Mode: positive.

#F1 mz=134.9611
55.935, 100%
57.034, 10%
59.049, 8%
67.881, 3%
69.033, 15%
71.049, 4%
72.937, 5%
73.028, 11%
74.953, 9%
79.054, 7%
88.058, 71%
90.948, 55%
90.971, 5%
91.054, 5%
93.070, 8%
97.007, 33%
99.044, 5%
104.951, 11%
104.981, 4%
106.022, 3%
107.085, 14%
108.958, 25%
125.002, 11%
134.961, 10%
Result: Probably not a sample metabolite as such: iron adduct ion, FeCH5NO3+. RT 200 s.

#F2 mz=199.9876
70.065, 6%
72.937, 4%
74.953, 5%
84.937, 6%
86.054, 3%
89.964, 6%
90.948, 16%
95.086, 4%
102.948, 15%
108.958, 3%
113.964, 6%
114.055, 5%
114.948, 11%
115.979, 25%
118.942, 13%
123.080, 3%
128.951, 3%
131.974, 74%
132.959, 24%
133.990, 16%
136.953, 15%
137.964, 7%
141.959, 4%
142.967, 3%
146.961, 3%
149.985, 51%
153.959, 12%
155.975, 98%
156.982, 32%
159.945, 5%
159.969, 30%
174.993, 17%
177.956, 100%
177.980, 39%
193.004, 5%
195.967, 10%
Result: Likely inorganic or metal-containing ion. RT 208 s.

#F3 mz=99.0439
53.066, 6%
56.965, 8%
57.034, 18% <C3H5O+ (C2H2O lost)>
57.935, 9%
58.065, 7%
69.033, 39% <C4H5O+ (CH2O lost)>
71.049, 100% <C4H7O+ (CO lost)>
72.044, 10%
80.028, 5%
81.033, 7% <C5H5O+ (H2O lost)>
81.070, 13%
88.004, 37%
90.881, 6%
97.010, 42%
99.044, 69% <precursor>
Result: C5H7O2+; most likely C5H6O2 as [M+H]+. No structure assigned. RT 232 s.

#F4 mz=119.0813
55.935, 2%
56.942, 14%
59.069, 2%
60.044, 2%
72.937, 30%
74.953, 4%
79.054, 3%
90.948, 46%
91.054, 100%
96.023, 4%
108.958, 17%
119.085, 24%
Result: Tentative composition C4H11N2O2+. The call may need more than this one scan. Much of the strong signal is not assigned to this ion. RT 228 s.

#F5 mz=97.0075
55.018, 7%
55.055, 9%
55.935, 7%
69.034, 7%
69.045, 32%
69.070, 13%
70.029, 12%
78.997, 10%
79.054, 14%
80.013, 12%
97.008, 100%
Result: Neutral losses: H2O to 78.997. RT 200 s.

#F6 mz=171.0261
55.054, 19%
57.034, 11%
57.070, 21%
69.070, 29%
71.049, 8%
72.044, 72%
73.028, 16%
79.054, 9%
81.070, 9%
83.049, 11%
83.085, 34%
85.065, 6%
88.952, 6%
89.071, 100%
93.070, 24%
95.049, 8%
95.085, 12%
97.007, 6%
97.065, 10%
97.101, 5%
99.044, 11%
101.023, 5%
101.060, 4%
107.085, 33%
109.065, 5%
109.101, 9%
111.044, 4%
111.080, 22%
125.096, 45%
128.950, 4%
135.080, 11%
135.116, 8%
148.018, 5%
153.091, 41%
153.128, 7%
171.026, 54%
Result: Tentative composition C5H8NaO5+. Much of the strong signal is not assigned to this ion. RT 229 s.

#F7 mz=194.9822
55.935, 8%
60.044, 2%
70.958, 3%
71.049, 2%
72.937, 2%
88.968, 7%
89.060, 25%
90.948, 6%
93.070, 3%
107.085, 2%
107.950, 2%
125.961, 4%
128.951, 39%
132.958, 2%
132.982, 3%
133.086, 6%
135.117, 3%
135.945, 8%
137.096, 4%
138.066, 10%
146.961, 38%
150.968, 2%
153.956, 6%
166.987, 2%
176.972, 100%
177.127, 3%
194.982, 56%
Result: Likely inorganic or metal-containing ion. RT 217 s.

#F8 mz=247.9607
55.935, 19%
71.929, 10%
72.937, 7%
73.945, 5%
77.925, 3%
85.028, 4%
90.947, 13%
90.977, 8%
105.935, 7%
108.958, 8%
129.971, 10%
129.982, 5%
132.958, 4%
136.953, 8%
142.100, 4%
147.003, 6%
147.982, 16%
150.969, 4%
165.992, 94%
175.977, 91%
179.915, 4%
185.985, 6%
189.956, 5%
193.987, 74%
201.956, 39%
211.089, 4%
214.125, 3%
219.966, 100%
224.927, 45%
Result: Likely inorganic or metal-containing ion. RT 232 s.

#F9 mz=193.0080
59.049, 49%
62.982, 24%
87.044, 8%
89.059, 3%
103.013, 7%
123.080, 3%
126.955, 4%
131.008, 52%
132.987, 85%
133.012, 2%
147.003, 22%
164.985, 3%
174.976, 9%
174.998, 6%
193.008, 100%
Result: Candidate ion formulas, none certain: C6H10O3PS+ (67% of fragment height). Neutral losses: CH2O2 to 147.003, C2H4O2 to 132.987. RT 230 s.

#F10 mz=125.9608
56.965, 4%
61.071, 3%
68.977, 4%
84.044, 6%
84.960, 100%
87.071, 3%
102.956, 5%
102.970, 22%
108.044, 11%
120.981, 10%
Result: Likely inorganic or metal-containing ion. RT 213 s.

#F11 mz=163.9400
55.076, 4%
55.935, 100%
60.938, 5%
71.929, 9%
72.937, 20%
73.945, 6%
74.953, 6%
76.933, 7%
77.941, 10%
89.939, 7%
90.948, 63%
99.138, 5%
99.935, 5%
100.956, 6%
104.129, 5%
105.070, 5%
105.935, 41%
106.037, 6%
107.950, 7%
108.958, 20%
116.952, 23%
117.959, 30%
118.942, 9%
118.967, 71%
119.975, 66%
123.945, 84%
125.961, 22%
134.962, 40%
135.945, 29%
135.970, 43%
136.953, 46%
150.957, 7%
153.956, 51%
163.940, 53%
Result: Likely inorganic or metal-containing ion. RT 210 s.

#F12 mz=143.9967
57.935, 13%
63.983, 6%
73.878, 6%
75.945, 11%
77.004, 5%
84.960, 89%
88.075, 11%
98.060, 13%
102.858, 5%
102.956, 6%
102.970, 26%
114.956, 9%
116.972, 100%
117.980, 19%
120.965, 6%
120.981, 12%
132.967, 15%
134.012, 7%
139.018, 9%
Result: Likely inorganic or metal-containing ion. RT 199 s.

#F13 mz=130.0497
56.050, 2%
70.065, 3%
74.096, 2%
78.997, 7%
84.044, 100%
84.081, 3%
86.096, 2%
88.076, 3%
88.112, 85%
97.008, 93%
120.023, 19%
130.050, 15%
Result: C5H8NO3+; most likely C5H7NO3 as [M+H]+. No structure assigned. RT 215 s.

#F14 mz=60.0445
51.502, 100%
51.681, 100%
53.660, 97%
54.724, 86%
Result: Ion formula C2H6NO+; adduct and structure open. Possibly formed in the source. Much of the strong signal is not assigned to this ion. RT 199 s.

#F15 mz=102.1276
56.050, 1%
57.070, 1% <C4H9+ (C2H7N lost)>
58.065, 6% <C3H8N+ (C3H8 lost)>
60.044, 1%
60.081, 1% <C3H10N+ (C3H6 lost)>
72.081, 3% <C4H10N+ (C2H6 lost)>
74.060, 4%
74.096, 19% <C4H12N+ (C2H4 lost)>
84.044, 1%
84.081, 1%
85.028, 1%
97.007, 2%
102.128, 100% <precursor>
Result: C6H16N+; most likely C6H15N as [M+H]+. No structure assigned. RT 209 s.
Candidates for C6H15N [M+H]+, with the chance of each: Triethylamine, CCN(CC)CC, p=0.50 | not listed, p=0.50

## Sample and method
Organism or sample type: Komagataella phaffii
Acquired on: Q Exactive HF
Preparation in this study: Acquity HSS T3 reverse phase column (2.1 x 150 mm, 1.8 um); A: water 0.1% formic acid, B: 95% acetonitrile; Q Exactive HF, DDA, positive mode.
Study design: Untargeted LC-MS/MS metabolomics of the yeast Komagataella phaffii measured in positive ion mode on a reverse phase column. The runs are three replicate injections with no treatment groups.
Method: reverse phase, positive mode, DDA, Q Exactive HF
Dataset: Komagataella phaffii metabolites RP ACN
MassIVE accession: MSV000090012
